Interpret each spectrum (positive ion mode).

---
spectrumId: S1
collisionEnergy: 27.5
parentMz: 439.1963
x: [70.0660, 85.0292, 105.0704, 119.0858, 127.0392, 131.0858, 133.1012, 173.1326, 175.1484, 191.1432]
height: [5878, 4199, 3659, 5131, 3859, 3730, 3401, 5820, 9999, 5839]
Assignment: Small ions: 173.1326 C13H17+, 133.1012 C10H13+, 131.0858 C10H11+, 127.0392 C6H7O3+, 119.0858 C9H11+, 105.0704 C8H9+. Formula: undetermined. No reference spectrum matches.

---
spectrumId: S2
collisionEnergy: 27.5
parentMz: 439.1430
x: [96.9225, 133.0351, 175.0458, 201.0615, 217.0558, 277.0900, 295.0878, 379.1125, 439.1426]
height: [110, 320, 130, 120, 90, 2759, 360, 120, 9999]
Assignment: Ion formula probably C15H28NaO13+.
Assigned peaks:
  439.1426: precursor
  277.0900: C9H18NaO8+
  201.0615: C5H13O8+

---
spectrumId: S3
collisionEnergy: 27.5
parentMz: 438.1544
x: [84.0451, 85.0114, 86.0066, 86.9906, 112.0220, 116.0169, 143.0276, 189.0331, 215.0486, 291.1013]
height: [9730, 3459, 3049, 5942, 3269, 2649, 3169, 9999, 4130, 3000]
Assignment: Ion C16H28N3O9S+, likely [M+H]+ of C16H27N3O9S; structure open.
Assigned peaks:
  291.1013: C11H19N2O5S+
  215.0486: C8H11N2O3S+
  143.0276: C5H7N2OS+
  116.0169: C4H6NOS+
  112.0220: C5H6NS+
  86.9906: C3H3OS+
  86.0066: C3H4NS+
  85.0114: C4H5S+
  84.0451: C4H6NO+

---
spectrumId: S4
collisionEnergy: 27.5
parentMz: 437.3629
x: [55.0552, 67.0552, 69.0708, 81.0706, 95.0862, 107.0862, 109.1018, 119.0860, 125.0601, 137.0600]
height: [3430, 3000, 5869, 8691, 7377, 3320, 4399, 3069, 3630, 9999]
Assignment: Small ions: 137.0600 C8H9O2+, 125.0601 C7H9O2+, 119.0860 C9H11+, 109.1018 C8H13+, 107.0862 C8H11+, 95.0862 C7H11+. Formula: undetermined. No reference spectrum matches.

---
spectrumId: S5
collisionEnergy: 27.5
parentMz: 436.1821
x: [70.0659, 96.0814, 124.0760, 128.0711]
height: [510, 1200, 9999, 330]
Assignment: Ion formula probably C18H30NO11+.
Assigned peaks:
  124.0760: C7H10NO+
  96.0814: C6H10N+
  70.0659: C4H8N+

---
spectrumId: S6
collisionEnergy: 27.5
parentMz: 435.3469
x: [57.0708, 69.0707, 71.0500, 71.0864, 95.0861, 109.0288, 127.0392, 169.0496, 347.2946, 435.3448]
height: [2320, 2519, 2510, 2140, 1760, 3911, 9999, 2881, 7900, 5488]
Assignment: Small ions: 127.0392 C6H7O3+, 109.0288 C6H5O2+, 95.0861 C7H11+. Formula: undetermined. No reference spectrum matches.

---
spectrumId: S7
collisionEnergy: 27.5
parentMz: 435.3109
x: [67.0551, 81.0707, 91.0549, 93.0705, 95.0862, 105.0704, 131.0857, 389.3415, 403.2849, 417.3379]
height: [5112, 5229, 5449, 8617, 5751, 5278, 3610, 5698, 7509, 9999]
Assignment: Mass differences fit CH4O to 403.2849. Small ions: 131.0857 C10H11+, 105.0704 C8H9+, 95.0862 C7H11+, 93.0705 C7H9+, 91.0549 C7H7+. Commonly read as 91.0549 (benzyl or tropylium), though other structures fit. Formula: undetermined. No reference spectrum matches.

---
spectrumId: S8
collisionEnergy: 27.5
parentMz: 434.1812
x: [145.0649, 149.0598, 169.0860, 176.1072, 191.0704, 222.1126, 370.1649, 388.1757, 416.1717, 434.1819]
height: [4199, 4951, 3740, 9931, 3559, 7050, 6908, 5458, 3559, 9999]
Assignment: Ion C22H28NO8+, likely [M+H]+ of C22H27NO8; structure open.
Assigned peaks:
  434.1819: precursor
  416.1717: C22H26NO7+
  388.1757: C21H26NO6+
  370.1649: C21H24NO5+
  222.1126: C12H16NO3+
  191.0704: C11H11O3+
  176.1072: C11H14NO+
  169.0860: C9H13O3+
  149.0598: C9H9O2+
  145.0649: C10H9O+

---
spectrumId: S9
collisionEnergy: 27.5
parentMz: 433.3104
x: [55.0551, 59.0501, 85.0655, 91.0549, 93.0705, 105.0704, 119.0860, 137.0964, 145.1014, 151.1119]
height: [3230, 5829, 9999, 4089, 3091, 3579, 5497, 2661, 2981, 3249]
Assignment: Ion formula probably C30H41O2+. Likely class: Prenol lipids.
Possible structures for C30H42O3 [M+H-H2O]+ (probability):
  CC(C=CC=C(C)C=CC1=C(C)CC(O)CC1(C)C)=CC=CC=C(C)C=CC(=O)C(C)(C)O 0.06
  CC(C=CC=C(C)C=CC12OC1(C)CC(O)CC2(C)C)=CC=CC=C(C)C=CC=C(C)CO (in silico) 0.05
  other 0.89
Assigned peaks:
  151.1119: C10H15O+
  145.1014: C11H13+
  137.0964: C9H13O+
  119.0860: C9H11+
  105.0704: C8H9+
  93.0705: C7H9+
  91.0549: C7H7+
  85.0655: C5H9O+
  59.0501: C3H7O+
  55.0551: C4H7+

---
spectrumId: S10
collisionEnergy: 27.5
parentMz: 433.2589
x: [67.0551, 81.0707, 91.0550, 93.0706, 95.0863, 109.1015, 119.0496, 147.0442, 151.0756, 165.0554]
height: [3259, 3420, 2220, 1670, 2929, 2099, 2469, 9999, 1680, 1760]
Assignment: Ion C25H37O6+, likely [M+H]+ of C25H36O6; structure open.
Assigned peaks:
  165.0554: C9H9O3+
  151.0756: C9H11O2+
  147.0442: C9H7O2+
  119.0496: C8H7O+
  109.1015: C8H13+
  95.0863: C7H11+
  93.0706: C7H9+
  91.0550: C7H7+
  81.0707: C6H9+
  67.0551: C5H7+

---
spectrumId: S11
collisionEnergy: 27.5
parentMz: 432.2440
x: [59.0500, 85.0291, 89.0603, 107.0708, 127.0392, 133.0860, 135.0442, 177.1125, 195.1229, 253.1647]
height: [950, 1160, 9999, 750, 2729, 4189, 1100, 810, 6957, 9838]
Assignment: Formula candidates: C17H38NO11+ (score 0.55, explains 79%). If C17H38NO11+: fragment formulas: 253.1647 C11H25O6+, 195.1229 C8H19O5+, 177.1125 C8H17O4+, 135.0442 C8H7O2+, 133.0860 C6H13O3+, 127.0392 C6H7O3+, 107.0708 C4H11O3+, 89.0603 C4H9O2+, 85.0291 C4H5O2+, 59.0500 C3H7O+. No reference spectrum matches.

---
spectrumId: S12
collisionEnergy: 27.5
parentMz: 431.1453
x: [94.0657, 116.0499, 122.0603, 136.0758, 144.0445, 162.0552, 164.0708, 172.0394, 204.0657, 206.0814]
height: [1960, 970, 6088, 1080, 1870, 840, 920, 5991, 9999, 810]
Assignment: Formula candidates: C21H23N2O8+ (score 0.65, explains 90%). If right, neutral C21H22N2O8, [M+H]+. If C21H23N2O8+: assigned ions: 206.0814 C11H12NO3+, 204.0657 C11H10NO3+, 172.0394 C10H6NO2+, 164.0708 C9H10NO2+, 162.0552 C9H8NO2+, 144.0445 C9H6NO+, 136.0758 C8H10NO+, 122.0603 C7H8NO+, 116.0499 C8H6N+, 94.0657 C6H8N+. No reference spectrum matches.

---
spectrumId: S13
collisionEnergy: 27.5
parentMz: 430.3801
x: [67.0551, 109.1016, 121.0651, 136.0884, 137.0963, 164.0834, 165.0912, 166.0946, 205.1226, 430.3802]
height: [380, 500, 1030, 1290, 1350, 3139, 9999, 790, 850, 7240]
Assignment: Small ions: 137.0963 C9H13O+, 121.0651 C8H9O+. Formula: undetermined. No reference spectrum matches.

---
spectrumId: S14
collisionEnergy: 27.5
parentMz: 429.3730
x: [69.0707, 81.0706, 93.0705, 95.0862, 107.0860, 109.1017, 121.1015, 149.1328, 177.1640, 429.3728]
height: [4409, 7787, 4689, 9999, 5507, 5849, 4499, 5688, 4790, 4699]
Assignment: Ion C29H49O2+, likely [M+H]+ of C29H48O2; structure open.
Possible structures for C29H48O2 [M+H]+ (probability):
  C=C(C)C1CCC2C3CCC(C(C)CCCC(C)C)C3(C)CCC2C12CCC(=O)OC2 0.06
  CC(C)CCCC(C)C1CCC2C3CCC4CC5OC(=O)CC5CC4(C)C3CCC12C 0.03
  Stigmastane-3,6-dione, CCC(CCC(C)C1CCC2C3CC(=O)C4CC(=O)CCC4(C)C3CCC12C)C(C)C 0.03
  other 0.88
Assigned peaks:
  429.3728: precursor
  177.1640: C13H21+
  149.1328: C11H17+
  121.1015: C9H13+
  109.1017: C8H13+
  107.0860: C8H11+
  95.0862: C7H11+
  93.0705: C7H9+
  81.0706: C6H9+
  69.0707: C5H9+

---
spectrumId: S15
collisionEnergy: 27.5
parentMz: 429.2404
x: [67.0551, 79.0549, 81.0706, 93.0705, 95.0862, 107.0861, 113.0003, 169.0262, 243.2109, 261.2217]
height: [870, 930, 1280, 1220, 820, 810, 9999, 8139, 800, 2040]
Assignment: Formula candidates: C22H38O6P+ (score 0.61, explains 82%). If right, neutral C22H37O6P, [M+H]+. If C22H38O6P+: peaks explained: 261.2217 C18H29O+, 243.2109 C18H27+, 169.0262 C4H10O5P+, 113.0003 CH6O4P+, 107.0861 C8H11+, 95.0862 C7H11+, 93.0705 C7H9+, 81.0706 C6H9+, 79.0549 C6H7+, 67.0551 C5H7+. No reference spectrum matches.

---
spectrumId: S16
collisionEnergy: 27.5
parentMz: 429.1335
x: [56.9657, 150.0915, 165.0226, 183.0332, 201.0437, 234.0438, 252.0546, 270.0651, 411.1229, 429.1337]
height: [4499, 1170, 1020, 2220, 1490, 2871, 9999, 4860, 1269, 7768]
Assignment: Mass differences fit H2O to 411.1229. Small ions: 150.0915 C9H12NO+. Formula: undetermined. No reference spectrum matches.

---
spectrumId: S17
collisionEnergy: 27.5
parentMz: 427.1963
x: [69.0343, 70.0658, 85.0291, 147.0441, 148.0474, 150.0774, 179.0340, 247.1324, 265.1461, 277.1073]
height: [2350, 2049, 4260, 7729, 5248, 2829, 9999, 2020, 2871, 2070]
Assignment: Mass differences fit C6H12O6 to 247.1324. Small ions: 150.0774 C6H8N5+, 85.0291 C4H5O2+. Formula: undetermined. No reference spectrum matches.

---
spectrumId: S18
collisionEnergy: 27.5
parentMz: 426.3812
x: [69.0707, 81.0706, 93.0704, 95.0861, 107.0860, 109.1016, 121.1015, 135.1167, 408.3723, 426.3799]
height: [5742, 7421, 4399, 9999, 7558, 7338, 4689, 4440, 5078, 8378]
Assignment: Mass differences fit H2O to 408.3723. Small ions: 121.1015 C9H13+, 109.1016 C8H13+, 107.0860 C8H11+, 95.0861 C7H11+, 93.0704 C7H9+. Formula: undetermined. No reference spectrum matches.

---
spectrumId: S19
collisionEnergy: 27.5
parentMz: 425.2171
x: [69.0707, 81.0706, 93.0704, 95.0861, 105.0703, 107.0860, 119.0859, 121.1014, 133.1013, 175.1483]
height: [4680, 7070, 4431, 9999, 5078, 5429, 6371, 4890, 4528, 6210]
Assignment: Small ions: 133.1013 C10H13+, 121.1014 C9H13+, 119.0859 C9H11+, 107.0860 C8H11+, 105.0703 C8H9+, 95.0861 C7H11+, 93.0704 C7H9+. Formula: undetermined. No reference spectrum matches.

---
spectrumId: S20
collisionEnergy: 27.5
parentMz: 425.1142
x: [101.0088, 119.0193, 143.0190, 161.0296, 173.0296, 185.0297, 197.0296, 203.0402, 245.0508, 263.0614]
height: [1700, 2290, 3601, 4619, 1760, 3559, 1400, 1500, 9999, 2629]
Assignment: Mass differences fit C6H10O5 to 263.0614, C6H12O6 to 245.0508, C12H20O10 to 101.0088. Formula: undetermined. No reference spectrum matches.

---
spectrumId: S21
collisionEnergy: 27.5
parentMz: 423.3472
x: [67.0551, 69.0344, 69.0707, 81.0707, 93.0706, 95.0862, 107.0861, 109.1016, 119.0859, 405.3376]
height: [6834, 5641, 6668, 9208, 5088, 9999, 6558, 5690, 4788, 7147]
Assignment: Mass differences fit H2O to 405.3376. Small ions: 119.0859 C9H11+, 109.1016 C8H13+, 107.0861 C8H11+, 95.0862 C7H11+, 93.0706 C7H9+. Formula: undetermined. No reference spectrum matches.

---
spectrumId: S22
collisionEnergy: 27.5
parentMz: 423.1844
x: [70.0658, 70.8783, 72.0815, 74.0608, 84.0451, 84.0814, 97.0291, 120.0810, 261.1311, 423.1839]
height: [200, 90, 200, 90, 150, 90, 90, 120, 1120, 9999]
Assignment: Mass differences fit C6H10O5 to 261.1311. Small ions: 120.0810 C8H10N+, 97.0291 C5H5O2+, 84.0814 C5H10N+, 84.0451 C4H6NO+. Formula: undetermined. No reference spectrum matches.

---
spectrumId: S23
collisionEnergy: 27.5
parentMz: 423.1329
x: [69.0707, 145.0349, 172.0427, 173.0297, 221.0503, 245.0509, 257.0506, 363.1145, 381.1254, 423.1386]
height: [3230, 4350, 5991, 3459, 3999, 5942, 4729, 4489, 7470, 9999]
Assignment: Formula: undetermined. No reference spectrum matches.

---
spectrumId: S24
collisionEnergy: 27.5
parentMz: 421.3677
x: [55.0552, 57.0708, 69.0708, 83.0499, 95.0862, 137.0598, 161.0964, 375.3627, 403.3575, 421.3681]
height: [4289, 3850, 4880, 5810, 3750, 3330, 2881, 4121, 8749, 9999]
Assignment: Ion C27H49O3+, likely [M+H]+ of C27H48O3; structure open.
Assigned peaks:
  421.3681: precursor
  403.3575: C27H47O2+
  375.3627: C26H47O+
  161.0964: C11H13O+
  137.0598: C8H9O2+
  95.0862: C7H11+
  83.0499: C5H7O+
  69.0708: C5H9+
  57.0708: C4H9+
  55.0552: C4H7+

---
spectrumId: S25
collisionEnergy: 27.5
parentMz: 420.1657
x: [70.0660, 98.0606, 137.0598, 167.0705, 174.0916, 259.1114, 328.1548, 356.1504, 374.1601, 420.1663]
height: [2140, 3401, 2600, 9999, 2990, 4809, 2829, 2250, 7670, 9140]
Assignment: Mass differences fit CH2O2 to 374.1601, CH2O2 + H2O to 356.1504. Small ions: 98.0606 C5H8NO+. Formula: undetermined. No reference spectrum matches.

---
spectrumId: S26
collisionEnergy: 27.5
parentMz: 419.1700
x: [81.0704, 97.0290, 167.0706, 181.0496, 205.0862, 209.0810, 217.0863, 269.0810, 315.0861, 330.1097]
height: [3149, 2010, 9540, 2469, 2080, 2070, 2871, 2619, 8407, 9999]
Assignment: Small ions: 97.0290 C5H5O2+, 81.0704 C6H9+. Formula: undetermined. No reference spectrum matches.

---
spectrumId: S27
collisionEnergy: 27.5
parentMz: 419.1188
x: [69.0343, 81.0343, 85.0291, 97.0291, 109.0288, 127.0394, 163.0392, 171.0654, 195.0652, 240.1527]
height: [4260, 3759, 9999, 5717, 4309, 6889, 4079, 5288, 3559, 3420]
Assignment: Small ions: 171.0654 C8H11O4+, 127.0394 C6H7O3+, 109.0288 C6H5O2+, 97.0291 C5H5O2+, 85.0291 C4H5O2+. Formula: undetermined. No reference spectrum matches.

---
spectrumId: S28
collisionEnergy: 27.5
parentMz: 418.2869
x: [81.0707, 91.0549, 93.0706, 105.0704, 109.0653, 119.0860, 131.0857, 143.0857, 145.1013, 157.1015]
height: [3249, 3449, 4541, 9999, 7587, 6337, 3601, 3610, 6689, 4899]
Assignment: Small ions: 157.1015 C12H13+, 145.1013 C11H13+, 143.0857 C11H11+, 131.0857 C10H11+, 119.0860 C9H11+, 109.0653 C7H9O+, 105.0704 C8H9+, 93.0706 C7H9+, 91.0549 C7H7+. Commonly read as 91.0549 (benzyl or tropylium), though other structures fit. Formula candidates: C25H41NO2P+ (score 0.09, explains 95%). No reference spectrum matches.

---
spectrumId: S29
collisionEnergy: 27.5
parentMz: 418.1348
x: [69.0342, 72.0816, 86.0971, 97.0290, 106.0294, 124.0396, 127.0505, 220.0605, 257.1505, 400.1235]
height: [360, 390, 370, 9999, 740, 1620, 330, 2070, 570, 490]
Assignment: Ion C17H24NO11+, likely [M+H]+ of C17H23NO11; structure open.
Assigned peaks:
  220.0605: C11H10NO4+
  124.0396: C6H6NO2+
  106.0294: C6H4NO+
  97.0290: C5H5O2+

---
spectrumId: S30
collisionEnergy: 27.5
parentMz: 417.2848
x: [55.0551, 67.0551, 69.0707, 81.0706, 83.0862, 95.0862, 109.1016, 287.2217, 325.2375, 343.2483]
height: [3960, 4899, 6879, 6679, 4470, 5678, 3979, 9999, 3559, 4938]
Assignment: Ion formula probably C22H41O7+.
Assigned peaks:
  343.2483: C19H35O5+
  325.2375: C19H33O4+
  287.2217: C16H31O4+
  109.1016: C8H13+
  95.0862: C7H11+
  83.0862: C6H11+
  81.0706: C6H9+
  69.0707: C5H9+
  67.0551: C5H7+
  55.0551: C4H7+

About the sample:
Source given for the study: Pterocarpus macrocarpus
Acquired on: Q Exactive
Data set: Reference metabolome of Pterocarpus macrocarpus, several tissues, redundant spectra removed
